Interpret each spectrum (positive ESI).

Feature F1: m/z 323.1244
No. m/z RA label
1 323.1252 100 C15H19N2O6+ precursor
2 305.1138 27 C15H17N2O5+ (loss of H2O)
3 277.1191 8 C14H17N2O4+ (loss of CH2O2)
4 305.0774 6
5 287.1019 6 C15H15N2O4+ (loss of 2 H2O)
6 261.1237 5 C14H17N2O3+ (loss of CH2O3)
7 259.1080 5 C14H15N2O3+ (loss of CH2O2 + H2O)
8 305.1499 4
9 95.0494 4 C6H7O+
10 145.1009 4 C11H13+
11 306.1015 4
12 85.0286 4 C4H5O2+
13 176.0706 3 C10H10NO2+
14 97.0287 3 C5H5O2+
15 279.1332 3 C14H19N2O4+ (loss of CO2)
16 216.1020 3 C13H14NO2+
17 263.1031 3 C13H15N2O4+ (loss of C2H4O2)
18 260.0929 3 C14H14NO4+ (loss of CH5NO2)
19 149.0599 3 C9H9O2+
20 157.1017 3 C12H13+
21 121.1008 3 C9H13+
22 111.0439 3 C6H7O2+
23 174.0921 3 C11H12NO+
24 133.1013 2 C10H13+
25 243.1137 2 C14H15N2O2+ (loss of CH4O4)
26 259.1430 2
27 136.0754 2 C8H10NO+
28 277.0847 2
Interpretation: Best ion formula, uncertain: C15H19N2O6+. This scan alone may not settle the call. (p = 0.83). Retention time: 1.1 min.

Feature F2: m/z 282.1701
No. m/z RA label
1 282.1714 100 C15H24NO4+ precursor
2 264.1239 32
3 197.1173 24 C11H17O3+ (loss of C4H7NO)
4 123.0805 21 C8H11O+
5 236.1283 19 C13H18NO3+ (loss of C2H6O)
6 183.1019 19 C10H15O3+ (loss of C5H9NO)
7 147.1168 15 C11H15+
8 265.1452 15
9 205.0860 15 C12H13O3+ (loss of C3H11NO)
10 145.0648 14 C10H9O+
11 100.0757 14 C5H10NO+
12 86.0602 10 C4H8NO+
13 246.1136 10
14 140.1435 10 C9H18N+
15 137.0960 10 C9H13O+
16 222.1125 9 C12H16NO3+ (loss of C3H8O)
17 218.1171 9 C13H16NO2+ (loss of C2H8O2)
18 250.1070 9
19 95.0855 8 C7H11+
20 204.1012 8 C12H14NO2+ (loss of C3H10O2)
21 165.0912 8 C10H13O2+
22 121.0649 7 C8H9O+
23 190.1218 7 C12H16NO+ (loss of C3H8O3)
24 124.0759 7 C7H10NO+
25 236.1999 7
26 264.1594 7 C15H22NO3+ (loss of H2O)
27 119.0857 7 C9H11+
28 98.0964 7 C6H12N+
Interpretation: The ion is C15H24NO4+. (p = 0.99). Retention time: 4.5 min.

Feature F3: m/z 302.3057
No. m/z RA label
1 302.3055 100 C18H40NO2+ precursor
2 158.1907 23 C10H24N+
3 127.1119 11 C8H15O+
4 109.1014 9 C8H13+
5 87.0442 5 C4H7O2+
6 174.1853 4 C10H24NO+
7 135.0807 3
8 221.1179 3
9 93.0702 3 C7H9+
10 165.0908 3
11 225.1124 3
12 121.0652 3
13 147.0804 2
14 267.1235 2
15 207.1025 2
16 284.1677 2
17 119.0861 2
18 155.1066 2
19 85.0648 2 C5H9O+
20 156.1750 2 C10H22N+
21 253.1072 2
22 121.1012 2 C9H13+
23 161.0959 2
24 179.1066 2
25 249.1482 2
26 103.0391 2
27 284.1317 2
28 145.1221 2 C8H17O2+
Interpretation: Best ion formula, uncertain: C18H40NO2+. (p = 0.85). Retention time: 6.4 min.

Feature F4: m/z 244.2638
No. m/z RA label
1 244.2639 100 C15H34NO+ precursor
2 158.1906 14 C10H24N+ (loss of C5H10O)
3 87.0442 1
4 87.0807 1 C5H11O+
5 88.1124 1 C5H14N+
6 132.1384 1 C7H18NO+
7 226.0859 1
8 181.1225 1
9 83.0857 1 C6H11+
10 226.2169 1
11 209.1179 1
12 107.0856 1
13 227.1285 1
14 109.1013 1
Interpretation: Ion C15H34NO+, likely [M+H]+ of C15H33NO; structure open. (p = 0.81). Retention time: 6.5 min.

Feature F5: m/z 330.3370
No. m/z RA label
1 330.3373 100 C20H44NO2+ precursor
2 186.2217 12 C12H28N+
3 85.0650 9 C5H9O+
4 270.2796 5 C17H36NO+ (loss of C3H8O)
5 174.1854 5 C10H24NO+
6 127.1119 4 C8H15O+
7 83.0858 3 C6H11+
8 81.0701 2 C6H9+
9 109.1014 2 C8H13+
10 156.1750 2 C10H22N+
11 202.2166 2 C12H28NO+
12 158.1906 2 C10H24N+
13 155.1069 2
14 95.0857 2 C7H11+
15 184.2064 1 C12H26N+
16 281.1388 1
17 227.2205 1
18 263.1286 1
19 145.0862 1
20 97.1013 1 C7H13+
21 127.0754 1
22 93.0702 1 C7H9+
23 295.1541 1
24 235.1338 1
25 289.1422 1
26 107.0859 1 C8H11+
27 133.1014 1
28 85.0286 1
Interpretation: Best ion formula, uncertain: C20H44NO2+. (p = 0.64). Retention time: 7.9 min.

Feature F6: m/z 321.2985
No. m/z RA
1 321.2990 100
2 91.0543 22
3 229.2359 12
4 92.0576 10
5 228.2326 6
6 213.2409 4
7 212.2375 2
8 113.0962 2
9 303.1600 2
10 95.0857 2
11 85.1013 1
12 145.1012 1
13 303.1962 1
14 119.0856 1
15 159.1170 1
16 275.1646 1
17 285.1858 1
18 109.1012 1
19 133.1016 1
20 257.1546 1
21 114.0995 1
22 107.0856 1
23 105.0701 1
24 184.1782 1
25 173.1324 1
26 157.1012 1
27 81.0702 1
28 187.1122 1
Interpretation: The ion is C21H38NO+. Class: Benzene and substituted derivatives. What was isolated is the M+1 isotope of that ion. (p = 0.94). Retention time: 8.4 min.

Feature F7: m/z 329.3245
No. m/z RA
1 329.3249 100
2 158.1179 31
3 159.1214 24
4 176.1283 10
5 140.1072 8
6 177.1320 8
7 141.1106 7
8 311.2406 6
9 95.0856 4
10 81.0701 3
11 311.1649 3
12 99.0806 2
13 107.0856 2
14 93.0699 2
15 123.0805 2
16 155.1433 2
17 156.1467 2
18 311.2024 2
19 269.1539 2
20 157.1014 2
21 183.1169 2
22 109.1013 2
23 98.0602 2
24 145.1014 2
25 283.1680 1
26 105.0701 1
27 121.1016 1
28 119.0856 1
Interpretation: Best ion formula, uncertain: C20H42NO2+. What was isolated is the M+1 isotope of that ion. Retention time: 8.9 min.

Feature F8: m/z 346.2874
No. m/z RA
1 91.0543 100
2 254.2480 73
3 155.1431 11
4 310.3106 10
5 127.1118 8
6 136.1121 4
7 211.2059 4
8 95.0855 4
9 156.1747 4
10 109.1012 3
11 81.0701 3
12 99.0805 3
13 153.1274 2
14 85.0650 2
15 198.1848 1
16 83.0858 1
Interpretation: Ranked ion formulas (unconfirmed): C20H41ClNO+ 0.12. Neutral losses: HCl to 310.3106. Fragments with one fitting formula: 155.1431 C10H19O+, 127.1118 C8H15O+, 91.0543 C7H7+. Often a marker: 91.0543 (benzyl or tropylium); isomers are possible. Retention time: 9.6 min.

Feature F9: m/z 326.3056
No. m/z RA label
1 326.3055 100 C20H40NO2+ precursor
2 186.2217 10 C12H28N+
3 141.0910 8 C8H13O2+
4 186.1489 6 C10H20NO2+
5 100.0757 5 C5H10NO+
6 98.9842 4
7 95.0856 4 C7H11+
8 193.0859 4
9 123.0804 3 C8H11O+
10 158.1906 3 C10H24N+
11 184.2063 3 C12H26N+
12 81.0701 2 C6H9+
13 169.1221 2 C10H17O2+
14 221.1173 2
15 143.1432 2 C9H19O+
16 207.1015 2
17 83.0859 2 C6H11+
18 143.0109 1
19 99.0442 1 C5H7O2+
20 238.1152 1
21 210.1207 1
22 169.1585 1 C11H21O+
23 179.0705 1
24 214.1805 1 C12H24NO2+
25 85.1014 1 C6H13+
26 159.0208 1
27 186.1857 1 C11H24NO+
28 291.1954 1
Interpretation: Best ion formula, uncertain: C20H40NO2+. (p = 0.68). Retention time: 9.9 min.

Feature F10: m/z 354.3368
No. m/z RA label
1 98.9843 100
2 158.1178 74 C8H16NO2+
3 186.2218 72 C12H28N+
4 171.1380 52 C10H19O2+
5 89.0599 48
6 153.1275 36 C10H17O+
7 187.0370 28
8 176.1281 28
9 97.0648 26 C6H9O+
10 83.0857 21 C6H11+
11 95.0854 20 C7H11+
12 85.1012 20 C6H13+
13 140.1069 19 C8H14NO+
14 107.0858 18 C8H11+
15 93.0700 18 C7H9+
16 81.0700 17 C6H9+
17 124.9996 16
18 90.0632 14
19 87.0442 14 C4H7O2+
20 91.0541 14 C7H7+
21 85.0649 13 C5H9O+
22 109.1012 13 C8H13+
23 135.1166 13 C10H15+
24 86.1047 12
25 155.1435 12 C10H19O+
26 315.1960 12
27 338.2699 12
28 99.0805 11 C6H11O+
Interpretation: The ion is C22H44NO2+. This scan alone may not settle the call. (p = 0.97). Retention time: 10.0 min.

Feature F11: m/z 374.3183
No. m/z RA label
1 374.3202 100 C22H45ClNO+ precursor
2 91.0543 76
3 282.2794 52 C18H36NO+ (loss of C4H9Cl)
4 155.1431 38 C10H19O+
5 338.3419 32 C22H44NO+ (loss of HCl)
6 255.2321 12
7 184.2063 10 C12H26N+
8 198.1853 9 C12H24NO+
9 153.1275 7 C10H17O+
10 99.0805 6 C6H11O+
11 95.0856 5 C7H11+
12 85.0650 5 C5H9O+
13 186.2218 5 C12H28N+
14 81.0701 4 C6H9+
15 220.1831 3 C12H27ClN+
16 109.1012 3
17 282.1572 2
18 83.0858 2
19 93.0701 2
20 111.0805 2
21 200.2012 2
22 97.0648 2
23 107.0857 2
24 79.0545 2
25 210.2221 2
26 84.0810 2
27 246.1989 1
28 113.0963 1
Interpretation: Best ion formula, uncertain: C22H45ClNO+. (p = 0.53). Retention time: 10.2 min.

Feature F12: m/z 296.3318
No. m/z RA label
1 296.3315 100 C20H42N+ precursor
2 156.1749 33 C10H22N+
3 184.2061 33 C12H26N+
4 84.0809 10 C5H10N+
5 186.2217 2 C12H28N+
6 182.1904 2 C12H24N+
7 158.1905 2 C10H24N+
8 83.0858 1 C6H11+
9 154.1591 1 C10H20N+
10 97.1016 1
11 155.1668 1
12 210.2219 1
Interpretation: Ion C20H42N+, likely [M]+ of C20H42N; structure open. (p = 0.78). Retention time: 11.0 min.

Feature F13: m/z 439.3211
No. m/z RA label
1 353.2483 100 C24H33O2+ (loss of C5H10O)
2 439.3226 33 C29H43O3+ precursor
3 297.1844 24 C20H25O2+
4 109.1012 23 C8H13+
5 89.0599 15
6 95.0858 13 C7H11+
7 107.0858 11 C8H11+
8 149.1327 9 C11H17+
9 327.1959 9 C21H27O3+
10 93.0701 8 C7H9+
11 135.1168 8 C10H15+
12 123.1170 8 C9H15+
13 81.0699 8 C6H9+
14 133.0859 7
15 147.1177 7 C11H15+
16 133.1015 7 C10H13+
17 121.1018 7 C9H13+
18 195.1385 6 C12H19O2+
19 125.0969 6 C8H13O+
20 85.1015 6 C6H13+
21 111.0807 6 C7H11O+
22 83.0859 6 C6H11+
23 105.0704 5 C8H9+
24 145.1012 5 C11H13+
25 326.1889 5
26 328.7881 4
27 159.1174 4 C12H15+
28 355.2307 4
Interpretation: Best ion formula, uncertain: C29H43O3+. (p = 0.65). Retention time: 11.2 min.

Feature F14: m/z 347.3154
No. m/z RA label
1 89.0598 100
2 151.0968 19 C6H15O4+
3 133.0859 19
4 85.1014 12 C6H13+
5 347.3142 9 C20H43O4+ precursor
6 95.0858 5 C7H11+
7 215.1614 5
8 189.8633 4
9 91.0541 4 C7H7+
10 111.9258 4
11 111.9348 4
Interpretation: Likely 2-[2-(2-tetradecoxyethoxy)ethoxy]ethanol, CCCCCCCCCCCCCCOCCOCCOCCO or a close isomer (C20H42O4, [M+H]+). (p = 0.71). Retention time: 12.2 min.
Candidates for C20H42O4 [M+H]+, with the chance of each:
2-[2-(2-tetradecoxyethoxy)ethoxy]ethanol, CCCCCCCCCCCCCCOCCOCCOCCO, p=0.71
none of these, p=0.29

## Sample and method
Source given for the study: environmental samples
MS platform: Q Exactive
Run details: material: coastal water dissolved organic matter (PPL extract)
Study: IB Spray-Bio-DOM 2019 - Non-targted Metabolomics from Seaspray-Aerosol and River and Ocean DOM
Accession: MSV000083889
